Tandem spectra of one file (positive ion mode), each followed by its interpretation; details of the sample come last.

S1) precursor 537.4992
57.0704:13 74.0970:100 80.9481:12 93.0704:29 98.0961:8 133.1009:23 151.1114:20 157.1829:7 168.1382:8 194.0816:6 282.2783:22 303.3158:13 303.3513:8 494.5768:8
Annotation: Low-mass fragments fit 93.0704 C7H9+, 74.0970 C4H12N+, 57.0704 C4H9+. Candidate ion formulas, none certain: C33H65N2O3+ 0.33. RT 11.3 min.

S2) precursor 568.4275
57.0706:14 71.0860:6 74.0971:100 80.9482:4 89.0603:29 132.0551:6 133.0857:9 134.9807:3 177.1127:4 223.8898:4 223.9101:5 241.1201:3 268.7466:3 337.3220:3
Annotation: Low-mass fragments fit 89.0603 C4H9O2+, 74.0971 C4H12N+, 71.0860 C5H11+. Possible markers: 89.0603 (polyethylene glycol unit). RT 11.4 min.

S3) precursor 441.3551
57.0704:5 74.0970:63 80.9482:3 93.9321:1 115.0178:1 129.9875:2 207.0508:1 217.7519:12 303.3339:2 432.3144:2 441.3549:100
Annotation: Composition C24H50NaO5+; not identified further. This ion alone may not settle the call. RT 11.4 min.

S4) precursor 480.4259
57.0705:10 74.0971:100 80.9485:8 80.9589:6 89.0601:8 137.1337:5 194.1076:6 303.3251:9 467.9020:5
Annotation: Composition C26H58NO6+; not identified further. Likely class: Organooxygen compounds. A better scan would help confirm this. Confidence 0.96. RT 11.4 min.
Peak formulas, by exact mass: 137.1337 C10H17+; 57.0705 C4H9+

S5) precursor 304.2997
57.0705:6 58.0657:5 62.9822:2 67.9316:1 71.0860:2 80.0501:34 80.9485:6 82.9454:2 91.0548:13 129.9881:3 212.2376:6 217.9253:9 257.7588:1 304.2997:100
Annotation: Tentatively Benzododecinium, CCCCCCCCCCCC[N+](C)(C)Cc1ccccc1 or a related isomer (C21H38N, [M]+). Confidence 0.69. RT 11.4 min.
Peak formulas, by exact mass: 304.2997 C21H38N+ (precursor); 212.2376 C14H30N+ loss of C7H8; 91.0548 C7H7+; 80.0501 C5H6N+; 71.0860 C5H11+; 58.0657 C3H8N+; 57.0705 C4H9+
Ranked candidates for C21H38N [M]+: Benzododecinium, CCCCCCCCCCCC[N+](C)(C)Cc1ccccc1: 0.69; Cetylpyridinium, CCCCCCCCCCCCCCCC[n+]1ccccc1: 0.06; none of these: 0.25

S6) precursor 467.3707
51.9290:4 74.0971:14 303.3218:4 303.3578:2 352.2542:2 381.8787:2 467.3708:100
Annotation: Composition C26H52NaO5+; not identified further. This ion alone may not settle the call. RT 11.4 min.

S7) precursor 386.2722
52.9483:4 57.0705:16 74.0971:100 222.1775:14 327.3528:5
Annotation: Candidate ion formulas, none certain: C21H40NO3S+ 0.51. Top candidate: [M+H]+ of C21H39NO3S. Under C21H40NO3S+: fragments: 74.0971 C4H12N+, 57.0705 C4H9+. RT 11.5 min.

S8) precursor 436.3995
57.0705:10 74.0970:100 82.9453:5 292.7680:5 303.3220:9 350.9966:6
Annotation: Composition C24H54NO5+; not identified further. A better scan would help confirm this. Confidence 0.97. RT 11.5 min.
Peak formulas, by exact mass: 57.0705 C4H9+

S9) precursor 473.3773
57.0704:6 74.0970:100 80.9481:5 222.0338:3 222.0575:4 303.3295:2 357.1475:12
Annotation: Low-mass fragments fit 74.0970 C4H12N+, 57.0704 C4H9+. Candidate ion formulas, none certain: C26H53N2O3S+ 0.25. RT 11.5 min.

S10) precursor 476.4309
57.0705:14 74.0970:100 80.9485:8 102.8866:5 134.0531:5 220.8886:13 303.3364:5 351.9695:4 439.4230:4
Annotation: Best ion formula, uncertain: C27H58NO5+. A better scan would help confirm this. Confidence 0.70. RT 11.5 min.
Peak formulas, by exact mass: 57.0705 C4H9+

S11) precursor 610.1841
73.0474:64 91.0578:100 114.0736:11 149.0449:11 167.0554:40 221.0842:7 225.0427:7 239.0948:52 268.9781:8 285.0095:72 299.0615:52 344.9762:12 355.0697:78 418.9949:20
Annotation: Reads as siloxane background ion. Confidence 0.95. RT 11.5 min.

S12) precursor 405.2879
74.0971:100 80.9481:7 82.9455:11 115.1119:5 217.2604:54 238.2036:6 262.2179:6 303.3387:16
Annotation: Low-mass fragments fit 115.1119 C7H15O+, 74.0971 C4H12N+. RT 11.6 min.

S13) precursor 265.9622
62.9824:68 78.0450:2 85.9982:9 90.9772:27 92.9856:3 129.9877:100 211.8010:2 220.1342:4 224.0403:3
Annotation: Reads as inorganic or metal-containing ion. Confidence 0.80. RT 11.7 min.

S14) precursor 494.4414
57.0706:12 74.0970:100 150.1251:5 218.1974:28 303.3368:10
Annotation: Best ion formula, uncertain: C27H60NO6+. This ion alone may not settle the call. Confidence 0.68. RT 11.7 min.
Peak formulas, by exact mass: 74.0970 C4H12N+; 57.0706 C4H9+

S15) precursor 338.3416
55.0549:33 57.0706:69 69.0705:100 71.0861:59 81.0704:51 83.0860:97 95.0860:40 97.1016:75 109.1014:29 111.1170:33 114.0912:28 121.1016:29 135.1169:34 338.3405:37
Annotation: C22H44NO+; most likely C22H43NO as [M+H]+. No structure assigned. Likely class: Fatty Acyls. Confidence 0.93. RT 11.8 min.
Peak formulas, by exact mass: 338.3405 C22H44NO+ (precursor); 135.1169 C10H15+; 121.1016 C9H13+; 114.0912 C6H12NO+; 111.1170 C8H15+; 109.1014 C8H13+; 97.1016 C7H13+; 95.0860 C7H11+; 83.0860 C6H11+; 81.0704 C6H9+; 71.0861 C5H11+; 69.0705 C5H9+; 57.0706 C4H9+; 55.0549 C4H7+

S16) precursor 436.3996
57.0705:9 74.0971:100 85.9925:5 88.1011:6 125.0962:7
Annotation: Low-mass fragments fit 125.0962 C8H13O+, 74.0971 C4H12N+. RT 11.9 min.

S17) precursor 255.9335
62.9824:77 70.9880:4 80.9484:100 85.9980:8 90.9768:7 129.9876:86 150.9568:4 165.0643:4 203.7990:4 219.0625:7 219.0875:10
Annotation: Reads as inorganic or metal-containing ion. Confidence 0.80. RT 11.9 min.

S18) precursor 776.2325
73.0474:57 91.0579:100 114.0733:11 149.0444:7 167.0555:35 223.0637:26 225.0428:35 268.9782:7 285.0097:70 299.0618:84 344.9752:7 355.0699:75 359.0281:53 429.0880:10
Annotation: Reads as siloxane background ion. Confidence 0.95. RT 12.0 min.

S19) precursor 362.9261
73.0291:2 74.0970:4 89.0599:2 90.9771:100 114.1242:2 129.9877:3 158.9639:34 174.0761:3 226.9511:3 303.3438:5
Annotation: Reads as salt cluster ion (C5H5O10Na6+). Confidence 0.94. RT 12.0 min.

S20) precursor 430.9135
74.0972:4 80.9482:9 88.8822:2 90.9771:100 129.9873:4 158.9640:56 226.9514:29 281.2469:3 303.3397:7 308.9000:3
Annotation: Reads as salt cluster ion (C6H6O12Na7+). Confidence 0.84. RT 12.0 min.

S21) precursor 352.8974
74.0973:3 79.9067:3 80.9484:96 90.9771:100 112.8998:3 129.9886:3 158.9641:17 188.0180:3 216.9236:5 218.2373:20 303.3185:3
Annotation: Reads as inorganic or metal-containing ion. Confidence 0.80. RT 12.0 min.

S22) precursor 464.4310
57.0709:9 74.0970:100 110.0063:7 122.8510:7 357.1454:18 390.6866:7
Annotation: Composition C26H58NO5+; not identified further. A better scan would help confirm this. Confidence 0.96. RT 12.1 min.
Peak formulas, by exact mass: 57.0709 C4H9+

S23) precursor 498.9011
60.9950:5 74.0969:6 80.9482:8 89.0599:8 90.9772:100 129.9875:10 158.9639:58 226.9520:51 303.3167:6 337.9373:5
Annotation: Reads as salt cluster ion (C7H3O10F6Na6+). Confidence 0.96. RT 12.1 min.

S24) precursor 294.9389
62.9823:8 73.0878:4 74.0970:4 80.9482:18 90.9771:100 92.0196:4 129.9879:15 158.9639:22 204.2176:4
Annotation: Reads as inorganic or metal-containing ion. Confidence 0.80. RT 12.2 min.

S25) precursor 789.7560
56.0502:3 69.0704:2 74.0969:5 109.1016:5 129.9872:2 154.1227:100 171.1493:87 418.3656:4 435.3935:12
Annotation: Low-mass fragments fit 171.1493 C9H19N2O+, 154.1227 C9H16NO+, 109.1016 C8H13+. RT 12.3 min.

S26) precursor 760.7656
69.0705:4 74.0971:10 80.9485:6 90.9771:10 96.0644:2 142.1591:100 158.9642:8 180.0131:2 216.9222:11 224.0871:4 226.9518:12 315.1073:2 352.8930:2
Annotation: Low-mass fragments fit 142.1591 C9H20N+, 74.0971 C4H12N+. RT 12.4 min.

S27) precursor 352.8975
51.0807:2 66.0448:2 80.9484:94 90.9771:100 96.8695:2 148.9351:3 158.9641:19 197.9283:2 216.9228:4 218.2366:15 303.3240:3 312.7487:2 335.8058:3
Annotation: Reads as inorganic or metal-containing ion. Confidence 0.80. RT 12.4 min.

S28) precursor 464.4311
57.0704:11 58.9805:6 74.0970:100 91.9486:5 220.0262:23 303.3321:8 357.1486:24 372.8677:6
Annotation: Low-mass fragments fit 74.0970 C4H12N+, 57.0704 C4H9+. RT 12.5 min.

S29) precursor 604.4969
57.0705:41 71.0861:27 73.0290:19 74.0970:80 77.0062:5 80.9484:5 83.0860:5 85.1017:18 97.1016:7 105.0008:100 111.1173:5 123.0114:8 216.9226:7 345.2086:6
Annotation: Best ion formula, uncertain: C34H70NO5S+. Confidence 0.64. RT 12.5 min.
Peak formulas, by exact mass: 123.0114 C3H7O3S+; 111.1173 C8H15+; 105.0008 C3H5O2S+; 97.1016 C7H13+; 85.1017 C6H13+; 83.0860 C6H11+; 77.0062 C2H5OS+; 73.0290 C3H5O2+; 71.0861 C5H11+; 57.0705 C4H9+

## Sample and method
Source given for the study: environmental samples
Instrument: Q Exactive
Study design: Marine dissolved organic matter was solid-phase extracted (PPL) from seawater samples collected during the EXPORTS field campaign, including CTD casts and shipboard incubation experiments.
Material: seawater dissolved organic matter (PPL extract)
Method: LC-MS/MS positive mode, Q Exactive
Setting: shipboard incubation experiment
Study: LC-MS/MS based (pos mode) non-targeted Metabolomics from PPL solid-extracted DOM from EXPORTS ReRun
Keywords: dom, EXPORTS, Marine Metabolomics
